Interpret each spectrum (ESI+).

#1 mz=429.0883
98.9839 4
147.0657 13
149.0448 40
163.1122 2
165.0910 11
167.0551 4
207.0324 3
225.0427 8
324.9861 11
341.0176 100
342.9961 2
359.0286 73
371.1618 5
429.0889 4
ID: Likely siloxane background ion. RT 908 s.

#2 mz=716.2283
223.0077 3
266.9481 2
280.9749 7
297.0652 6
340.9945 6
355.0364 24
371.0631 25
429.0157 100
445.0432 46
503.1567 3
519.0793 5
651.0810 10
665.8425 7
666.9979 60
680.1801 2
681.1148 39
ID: Likely siloxane background ion. A better scan would help confirm this. RT 910 s.

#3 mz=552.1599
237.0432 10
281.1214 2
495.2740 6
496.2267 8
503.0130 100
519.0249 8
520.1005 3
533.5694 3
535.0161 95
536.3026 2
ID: Likely siloxane background ion. A better scan would help confirm this. RT 915 s.

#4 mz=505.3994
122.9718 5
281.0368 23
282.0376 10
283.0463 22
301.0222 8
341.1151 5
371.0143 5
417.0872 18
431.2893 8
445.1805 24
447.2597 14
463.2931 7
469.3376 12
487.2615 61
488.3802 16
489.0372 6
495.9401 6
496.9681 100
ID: Ion formula probably C30H53N2O4+. A better scan would help confirm this. Some main peaks are unassigned, so the spectrum may be mixed. RT 919 s.

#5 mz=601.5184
93.0697 10 C7H9+
95.0853 40 C7H11+
97.1010 13 C7H13+
107.0855 11 C8H11+
109.1011 25 C8H13+
111.1168 8 C8H15+
121.1012 21 C9H13+
123.1168 16 C9H15+
133.1013 6 C10H13+
135.1169 21 C10H15+
137.1325 8 C10H17+
149.1326 12 C11H17+
161.1326 7 C12H17+
163.1482 7 C12H19+
247.2422 8 C18H31+
263.2371 16 C18H31O+
265.2527 19 C18H33O+
601.5193 100 C39H69O4+ precursor
ID: Likely formula C39H70O5 ([M+H-H2O]+, ion C39H69O4+). RT 919 s.

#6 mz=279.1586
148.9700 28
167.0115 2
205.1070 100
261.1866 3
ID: The ion is C16H23O4+. A better scan would help confirm this. Some main peaks are unassigned, so the spectrum may be mixed. RT 921 s.

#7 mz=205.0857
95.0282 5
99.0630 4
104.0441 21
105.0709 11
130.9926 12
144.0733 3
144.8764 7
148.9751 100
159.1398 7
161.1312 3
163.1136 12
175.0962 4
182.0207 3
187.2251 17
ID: Ion formula probably C12H13O3+. A better scan would help confirm this. Some main peaks are unassigned, so the spectrum may be mixed. RT 931 s.

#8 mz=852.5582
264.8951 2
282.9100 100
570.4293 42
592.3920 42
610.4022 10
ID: Ion formula probably C43H83NO13P+. This ion alone may not settle the call. RT 932 s.

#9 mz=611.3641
443.1775 13 C28H28O3P+
499.2394 100 C32H36O3P+
555.3024 25 C36H44O3P+ (loss of C4H8)
ID: Ion formula probably C40H52O3P+. RT 938 s.
Ranked candidates for C40H51O3P [M+H]+: CC(C)(C)c1ccc(OP(Oc2ccc(-c3ccccc3)cc2)Oc2ccc(C(C)(C)C)cc2C(C)(C)C)c(C(C)(C)C)c1 (in silico), p=0.10; something else, p=0.90

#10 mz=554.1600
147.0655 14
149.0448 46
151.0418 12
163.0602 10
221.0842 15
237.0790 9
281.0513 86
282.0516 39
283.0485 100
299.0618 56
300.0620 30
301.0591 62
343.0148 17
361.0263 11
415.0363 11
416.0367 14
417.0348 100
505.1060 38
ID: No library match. No formula scored well. Low-mass fragments fit 163.0602 C6H11O5+, 147.0655 C6H11O4+. RT 939 s.

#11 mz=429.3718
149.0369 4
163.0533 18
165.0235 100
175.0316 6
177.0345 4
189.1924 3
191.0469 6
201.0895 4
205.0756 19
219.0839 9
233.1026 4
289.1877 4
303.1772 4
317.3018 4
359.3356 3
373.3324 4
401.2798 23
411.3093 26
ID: The ion is C29H49O2+. A better scan would help confirm this. Some main peaks are unassigned, so the spectrum may be mixed. RT 944 s.

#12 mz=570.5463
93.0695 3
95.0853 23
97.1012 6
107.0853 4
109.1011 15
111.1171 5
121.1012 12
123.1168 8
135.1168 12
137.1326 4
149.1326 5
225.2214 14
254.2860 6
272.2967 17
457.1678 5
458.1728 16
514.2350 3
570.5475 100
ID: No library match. No formula scored well. Low-mass fragments fit 149.1326 C11H17+, 137.1326 C10H17+, 135.1168 C10H15+, 123.1168 C9H15+, 121.1012 C9H13+, 111.1171 C8H15+, 109.1011 C8H13+, 107.0853 C8H11+, 97.1012 C7H13+, 95.0853 C7H11+, 93.0695 C7H9+. RT 944 s.

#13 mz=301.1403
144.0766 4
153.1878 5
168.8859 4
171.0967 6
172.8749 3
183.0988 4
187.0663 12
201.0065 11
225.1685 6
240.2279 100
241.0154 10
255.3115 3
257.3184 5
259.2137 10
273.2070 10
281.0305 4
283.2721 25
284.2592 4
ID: Ion formula probably C16H22NaO4+. A better scan would help confirm this. RT 947 s.

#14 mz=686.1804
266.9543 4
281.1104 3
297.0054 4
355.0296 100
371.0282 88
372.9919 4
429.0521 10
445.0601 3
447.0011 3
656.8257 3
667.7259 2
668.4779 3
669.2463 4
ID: Likely siloxane background ion. A better scan would help confirm this. RT 957 s.

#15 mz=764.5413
176.8741 2
194.9331 97 C3O8P+
448.1923 2
493.2164 3
522.2567 4
570.4341 84 C32H60NO7+
592.4277 100
610.4561 8
746.4373 2
ID: Ion formula probably C40H79NO10P+. A better scan would help confirm this. RT 961 s.

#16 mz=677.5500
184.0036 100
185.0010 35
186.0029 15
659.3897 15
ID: Likely inorganic or metal-containing ion. A better scan would help confirm this. RT 965 s.

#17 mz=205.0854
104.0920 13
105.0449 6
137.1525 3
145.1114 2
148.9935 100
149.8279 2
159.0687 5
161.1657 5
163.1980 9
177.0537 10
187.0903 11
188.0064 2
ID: Ion formula probably C12H13O3+. A better scan would help confirm this. Some main peaks are unassigned, so the spectrum may be mixed. RT 967 s.

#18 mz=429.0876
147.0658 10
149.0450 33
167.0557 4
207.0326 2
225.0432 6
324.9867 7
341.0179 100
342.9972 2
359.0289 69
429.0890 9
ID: Likely siloxane background ion. RT 967 s.

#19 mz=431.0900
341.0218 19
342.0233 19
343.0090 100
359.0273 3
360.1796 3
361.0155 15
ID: Likely inorganic or metal-containing ion. A better scan would help confirm this. RT 972 s.

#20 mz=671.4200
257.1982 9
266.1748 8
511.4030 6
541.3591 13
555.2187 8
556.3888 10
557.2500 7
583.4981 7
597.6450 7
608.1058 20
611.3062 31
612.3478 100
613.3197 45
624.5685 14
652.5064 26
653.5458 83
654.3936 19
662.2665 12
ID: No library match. No formula scored well. Precursor loses NH3 to 654.3936, C3H9N to 612.3478. RT 984 s.

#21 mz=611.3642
443.1776 12 C28H28O3P+
499.2397 100 C32H36O3P+
555.3027 26 C36H44O3P+ (loss of C4H8)
611.3651 2 C40H52O3P+ precursor
ID: Ion formula probably C40H52O3P+. RT 985 s.
Ranked candidates for C40H51O3P [M+H]+: CC(C)(C)c1ccc(OP(Oc2ccc(-c3ccccc3)cc2)Oc2ccc(C(C)(C)C)cc2C(C)(C)C)c(C(C)(C)C)c1 (in silico), p=0.10; something else, p=0.90

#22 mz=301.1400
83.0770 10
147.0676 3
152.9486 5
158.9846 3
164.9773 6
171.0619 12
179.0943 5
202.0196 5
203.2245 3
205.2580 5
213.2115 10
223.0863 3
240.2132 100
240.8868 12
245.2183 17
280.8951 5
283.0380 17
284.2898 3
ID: The ion is C16H22NaO4+. This ion alone may not settle the call. RT 995 s.

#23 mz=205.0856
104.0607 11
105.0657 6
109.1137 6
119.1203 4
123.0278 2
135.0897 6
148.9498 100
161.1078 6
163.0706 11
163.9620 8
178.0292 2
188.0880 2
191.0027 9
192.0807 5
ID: Ion formula probably C12H13O3+. A better scan would help confirm this. Some main peaks are unassigned, so the spectrum may be mixed. RT 996 s.

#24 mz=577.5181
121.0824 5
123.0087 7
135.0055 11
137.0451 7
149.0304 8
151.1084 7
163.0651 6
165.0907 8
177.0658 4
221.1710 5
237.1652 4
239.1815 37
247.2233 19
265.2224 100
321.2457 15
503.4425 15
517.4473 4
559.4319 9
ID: The ion is C37H69O4+. A better scan would help confirm this. Some main peaks are unassigned, so the spectrum may be mixed. RT 1001 s.

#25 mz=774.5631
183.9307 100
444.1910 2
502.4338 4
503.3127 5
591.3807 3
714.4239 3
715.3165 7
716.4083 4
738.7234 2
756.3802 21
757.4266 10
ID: Ion formula probably C42H81NO9P+. Some main peaks are unassigned, so the spectrum may be mixed. RT 1002 s.

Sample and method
Source: Homo sapiens
Acquired on: LTQ Velos ETD
Preparation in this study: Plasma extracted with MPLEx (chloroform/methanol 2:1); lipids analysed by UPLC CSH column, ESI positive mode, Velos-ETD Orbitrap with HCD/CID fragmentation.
Material: blood plasma
Clinical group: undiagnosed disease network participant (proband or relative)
Method: LC-MS/MS lipidomics, positive mode
Title: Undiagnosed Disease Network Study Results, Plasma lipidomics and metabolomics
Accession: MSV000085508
